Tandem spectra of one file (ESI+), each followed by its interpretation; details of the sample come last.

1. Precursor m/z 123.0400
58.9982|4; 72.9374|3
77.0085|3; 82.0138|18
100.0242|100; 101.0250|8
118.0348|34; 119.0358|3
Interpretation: Reads as magnesium adduct ion (MgC4H7N2O+). Elutes at 14 s.

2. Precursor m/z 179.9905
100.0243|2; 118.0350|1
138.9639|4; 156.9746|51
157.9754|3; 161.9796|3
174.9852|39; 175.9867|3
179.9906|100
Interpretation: Likely inorganic or metal-containing ion. Elutes at 15 s.

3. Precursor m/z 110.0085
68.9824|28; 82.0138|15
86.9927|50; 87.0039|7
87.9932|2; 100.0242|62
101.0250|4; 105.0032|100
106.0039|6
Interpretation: Reads as magnesium adduct ion (MgC3H4NO2+). Elutes at 13 s.

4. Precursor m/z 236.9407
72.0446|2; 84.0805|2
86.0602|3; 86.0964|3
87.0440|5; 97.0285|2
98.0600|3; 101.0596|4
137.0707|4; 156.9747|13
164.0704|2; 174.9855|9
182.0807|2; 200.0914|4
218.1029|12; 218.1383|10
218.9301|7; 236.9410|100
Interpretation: Likely inorganic or metal-containing ion. A better scan would help confirm this. Elutes at 19 s.

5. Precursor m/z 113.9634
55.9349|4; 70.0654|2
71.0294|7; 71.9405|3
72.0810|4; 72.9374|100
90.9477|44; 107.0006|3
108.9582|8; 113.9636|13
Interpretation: Reads as iron adduct ion (FeC2H4NO+). Elutes at 14 s.

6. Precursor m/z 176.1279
55.0547|16 <C4H7+ (C4H11NO3 lost)>; 58.0656|15 <C3H8N+ (C5H10O3 lost)>
60.0560|29; 70.0654|54 <C4H8N+ (C4H10O3 lost)>
72.0810|18 <C4H10N+ (C4H8O3 lost)>; 76.0759|14 <C3H10NO+ (C5H8O2 lost)>
86.0600|10 <C4H8NO+ (C4H10O2 lost)>; 87.0440|18 <C4H7O2+ (C4H11NO lost)>
98.0600|12 <C5H8NO+ (C3H10O2 lost)>; 101.0596|40 <C5H9O2+ (C3H9NO lost)>
112.0756|26 <C6H10NO+ (C2H8O2 lost)>; 112.1119|16 <C7H14N+ (CH2O2 + H2O lost)>
116.0705|37 <C5H10NO2+ (C3H8O lost)>; 130.0861|13 <C6H12NO2+ (C2H6O lost)>
140.1068|48 <C8H14NO+ (2 H2O lost)>; 158.0810|15
158.1173|13 <C8H16NO2+ (H2O lost)>; 176.1280|100 <C8H18NO3+ (precursor)>
Interpretation: [M+H]+ of C8H17NO3; best candidate, uncertain: 5-(2-hydroxypropylamino)pentanoic acid, CC(O)CNCCCCC(=O)O. Elutes at 21 s.
Candidates for C8H17NO3 [M+H]+, with the chance of each: 5-(2-hydroxypropylamino)pentanoic acid, CC(O)CNCCCCC(=O)O, p=60%; 5-(3-hydroxypropylamino)pentanoic acid, O=C(O)CCCCNCCCO, p=9%; other, p=31%

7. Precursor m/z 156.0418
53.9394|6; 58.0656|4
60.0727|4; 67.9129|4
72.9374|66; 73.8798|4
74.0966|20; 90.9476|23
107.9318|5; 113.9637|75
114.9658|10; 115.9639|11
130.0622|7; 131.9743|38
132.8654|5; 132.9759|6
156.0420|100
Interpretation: Likely inorganic or metal-containing ion. A better scan would help confirm this. Elutes at 3 s.

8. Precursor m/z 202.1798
62.0604|18 <C2H8NO+ (C9H16O lost)>; 70.0653|2
72.0809|2; 84.0808|3 <C5H10N+ (C6H14O2 lost)>
85.0649|3 <C5H9O+ (C6H15NO lost)>; 102.0913|56 <C5H12NO+ (C6H12O lost)>
116.0704|3 <C5H10NO2+ (C6H14 lost)>; 123.1169|3 <C9H15+ (C2H9NO2 lost)>
142.0861|6; 146.1172|2
156.9746|6; 174.9851|4
178.9687|2; 179.9910|20
184.1101|2; 184.9698|2
198.0022|6; 202.1799|100 <C11H24NO2+ (precursor)>
Interpretation: Likely 4-Hydroxy-1-(2-hydroxyethyl)-2,2,6,6-tetramethylpiperidine, CC1(C)CC(O)CC(C)(C)N1CCO or a close isomer (C11H23NO2, [M+H]+). Elutes at 18 s.
Candidates for C11H23NO2 [M+H]+, with the chance of each: 4-Hydroxy-1-(2-hydroxyethyl)-2,2,6,6-tetramethylpiperidine, CC1(C)CC(O)CC(C)(C)N1CCO, p=44%; 1-(2-hydroxyethyl)-2,2,5,5-tetramethylpiperidin-4-ol, CC1(C)CN(CCO)C(C)(C)CC1O, p=7%; 2,2-diethyl-1-hydroxy-6,6-dimethylpiperidin-4-ol, CCC1(CC)CC(O)CC(C)(C)N1O, p=3%; 1-hydroxy-2,2,6-trimethyl-6-propylpiperidin-4-ol, CCCC1(C)CC(O)CC(C)(C)N1O, p=3%; other, p=43%

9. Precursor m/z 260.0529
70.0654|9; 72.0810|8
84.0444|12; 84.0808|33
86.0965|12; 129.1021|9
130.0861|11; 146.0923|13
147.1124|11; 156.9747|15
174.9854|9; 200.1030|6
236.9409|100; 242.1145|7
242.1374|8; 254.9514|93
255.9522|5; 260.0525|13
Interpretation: Ion formula probably C8H15KNO6+. This ion alone may not settle the call. Elutes at 18 s.

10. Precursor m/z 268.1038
136.0617|100 <C5H6N5+ protonated adenine>; 137.0658|2
150.0549|25 <C8H8NO2+ (C2H6N4O2 lost)>; 151.0585|4
268.1016|12 <C10H14N5O4+ (precursor)>
Interpretation: [M+H]+ of C10H13N5O4, probably Adenosine, Nc1ncnc2c1ncn2C1OC(CO)C(O)C1O. Class: Purine nucleosides. Elutes at 22 s.
Candidates for C10H13N5O4 [M+H]+, with the chance of each: Adenosine, Nc1ncnc2c1ncn2C1OC(CO)C(O)C1O, p=76%; other, p=24%

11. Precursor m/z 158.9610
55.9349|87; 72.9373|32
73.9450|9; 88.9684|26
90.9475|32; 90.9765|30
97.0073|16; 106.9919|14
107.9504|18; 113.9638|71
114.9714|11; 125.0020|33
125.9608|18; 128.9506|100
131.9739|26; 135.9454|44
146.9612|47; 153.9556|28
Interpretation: Likely inorganic or metal-containing ion. Elutes at 4 s.

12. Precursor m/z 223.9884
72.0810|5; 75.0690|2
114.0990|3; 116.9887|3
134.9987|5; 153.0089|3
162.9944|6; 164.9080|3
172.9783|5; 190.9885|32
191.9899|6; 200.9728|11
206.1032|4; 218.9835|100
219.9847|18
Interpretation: Likely metal adduct ion. Elutes at 15 s.

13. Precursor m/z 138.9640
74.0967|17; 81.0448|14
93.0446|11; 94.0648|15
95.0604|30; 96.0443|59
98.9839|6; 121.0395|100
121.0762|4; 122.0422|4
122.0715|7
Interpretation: No annotation. Elutes at 16 s.

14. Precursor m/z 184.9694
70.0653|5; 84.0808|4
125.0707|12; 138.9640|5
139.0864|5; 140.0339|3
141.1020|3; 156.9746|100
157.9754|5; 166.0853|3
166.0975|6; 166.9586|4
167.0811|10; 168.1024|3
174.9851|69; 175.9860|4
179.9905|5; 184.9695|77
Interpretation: Likely inorganic or metal-containing ion. A better scan would help confirm this. Elutes at 16 s.

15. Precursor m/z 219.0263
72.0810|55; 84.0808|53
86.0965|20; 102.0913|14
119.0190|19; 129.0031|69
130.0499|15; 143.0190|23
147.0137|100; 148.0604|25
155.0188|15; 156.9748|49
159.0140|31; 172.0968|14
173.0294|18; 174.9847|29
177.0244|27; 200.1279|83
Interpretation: Small ions: 130.0499 C5H8NO3+. Elutes at 17 s.

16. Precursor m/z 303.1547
84.0805|3 <C5H10N+>; 91.0338|4
101.8942|3; 112.8954|11
114.8927|4; 123.0916|10 <C7H11N2+ (C6H12O6 lost)>
148.0234|3 <C4H6NO5+ (C9H17NO lost)>; 163.8811|3
182.9032|5; 200.9829|9
212.0799|4; 213.1233|54 <C10H17N2O3+ (C3H6O3 lost)>
218.8597|10; 234.8335|12
236.8695|9; 253.0999|3
303.1549|100 <C13H23N2O6+ (precursor)>
Interpretation: Ion formula probably C13H23N2O6+. A better scan would help confirm this. Elutes at 17 s.
Candidates for C13H22N2O6 [M+H]+, with the chance of each: Palythinol, COC1=C(NC(C)CO)CC(O)(CO)CC1=NCC(=O)O, p=10%; COC1=C(NCCO)CC(O)(CO)CC1=[N+](C)CC(=O)[O-], p=4%; other, p=86%

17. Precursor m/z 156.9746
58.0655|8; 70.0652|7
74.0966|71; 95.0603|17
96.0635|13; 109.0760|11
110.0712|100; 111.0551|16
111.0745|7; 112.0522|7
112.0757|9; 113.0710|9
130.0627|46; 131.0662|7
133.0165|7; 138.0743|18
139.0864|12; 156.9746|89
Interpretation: No confident match or formula. Elutes at 15 s.

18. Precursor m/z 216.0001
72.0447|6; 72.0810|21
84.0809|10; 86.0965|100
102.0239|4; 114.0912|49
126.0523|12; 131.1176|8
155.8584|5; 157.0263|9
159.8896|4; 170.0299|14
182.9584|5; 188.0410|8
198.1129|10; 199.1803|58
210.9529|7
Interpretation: No confident match or formula. Elutes at 15 s.

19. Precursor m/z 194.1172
58.0656|17 <C3H8N+ (C8H8O2 lost)>; 84.9598|6
107.0490|4 <C7H7O+ (C4H9NO lost)>; 135.0439|54 <C8H7O2+ (C3H9N lost)>
136.0471|1; 170.9734|1
188.9241|2; 194.1174|100 <C11H16NO2+ (precursor)>
Interpretation: [M]+ of C11H16NO2; best candidate, uncertain: (4-carboxyphenyl)methyl-trimethylazanium, C[N+](C)(C)Cc1ccc(C(=O)O)cc1. Elutes at 3 s.
Candidates for C11H16NO2 [M]+, with the chance of each: (4-carboxyphenyl)methyl-trimethylazanium, C[N+](C)(C)Cc1ccc(C(=O)O)cc1, p=57%; (3-carboxyphenyl)methyl-trimethylazanium, C[N+](C)(C)Cc1cccc(C(=O)O)c1, p=6%; other, p=37%

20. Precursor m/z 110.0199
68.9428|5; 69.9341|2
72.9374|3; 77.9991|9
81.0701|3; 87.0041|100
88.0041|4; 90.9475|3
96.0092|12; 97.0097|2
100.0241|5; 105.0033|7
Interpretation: Reads as magnesium adduct ion (MgC2H4N3O+). Elutes at 11 s.

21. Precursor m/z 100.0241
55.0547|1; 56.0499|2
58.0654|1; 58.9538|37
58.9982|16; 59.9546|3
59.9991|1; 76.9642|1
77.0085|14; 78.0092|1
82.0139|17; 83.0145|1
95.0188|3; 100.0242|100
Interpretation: Reads as magnesium adduct ion (MgC2H6NO2+). Elutes at 15 s.

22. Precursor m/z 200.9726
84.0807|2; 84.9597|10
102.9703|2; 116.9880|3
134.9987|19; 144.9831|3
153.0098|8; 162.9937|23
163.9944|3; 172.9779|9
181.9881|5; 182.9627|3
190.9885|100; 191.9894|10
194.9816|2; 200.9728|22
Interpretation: Reads as magnesium adduct ion (MgC8H3NO2S+). Elutes at 14 s.

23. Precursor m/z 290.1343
70.0654|6 <C4H8N+>; 84.0807|5 <C5H10N+>
86.0603|5 <C4H8NO+>; 87.0440|8 <C4H7O2+>
114.0546|5 <C5H8NO2+ (C6H12N2O4 lost)>; 116.0707|5 <C5H10NO2+ (C6H10N2O4 lost)>
128.0705|8 <C6H10NO2+ (C5H10N2O4 lost)>; 144.0656|7 <C6H10NO3+ (C5H10N2O3 lost)>
146.0920|25 <C5H12N3O2+ (C6H8O4 lost)>; 156.0652|10 <C7H10NO3+ (C4H10N2O3 lost)>
158.0815|4 <C7H12NO3+ (C4H8N2O3 lost)>; 159.0275|19 <C4H5N3O4+•>
198.0757|7 <C9H12NO4+ (C2H8N2O2 lost)>; 200.1030|5 <C8H14N3O3+ (C3H6O3 lost)>
216.0866|7 <C9H14NO5+ (C2H6N2O lost)>; 272.1222|12
272.1500|5; 290.1341|100 <C11H20N3O6+ (precursor)>
Interpretation: Ion formula probably C11H20N3O6+. The call may need more than this one scan. Elutes at 21 s.

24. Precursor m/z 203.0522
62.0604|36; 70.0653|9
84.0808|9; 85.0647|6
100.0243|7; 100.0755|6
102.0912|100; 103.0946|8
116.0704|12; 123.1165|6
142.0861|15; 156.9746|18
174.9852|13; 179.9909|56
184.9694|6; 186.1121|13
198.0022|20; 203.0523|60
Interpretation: Ion formula probably C6H12NaO6+. A better scan would help confirm this. Elutes at 19 s.

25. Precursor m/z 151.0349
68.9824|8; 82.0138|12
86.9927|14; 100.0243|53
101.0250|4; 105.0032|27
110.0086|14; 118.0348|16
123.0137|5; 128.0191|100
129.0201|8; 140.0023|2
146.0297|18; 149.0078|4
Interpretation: Reads as magnesium adduct ion (MgC5H7N2O2+). Elutes at 14 s.

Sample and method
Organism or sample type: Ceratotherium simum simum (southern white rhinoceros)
Acquired on: Q Exactive
Latitude and longitude as deposited: 32.88 N, 117.23 W
Sex: female
Method: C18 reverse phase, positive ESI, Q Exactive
Extract: methanol-water (1:1)
Material: feces
Setting: zoo
Health: healthy
Study: SD Zoo - Rhino fecal samples 2019
Tags: Rhino, fecal
MassIVE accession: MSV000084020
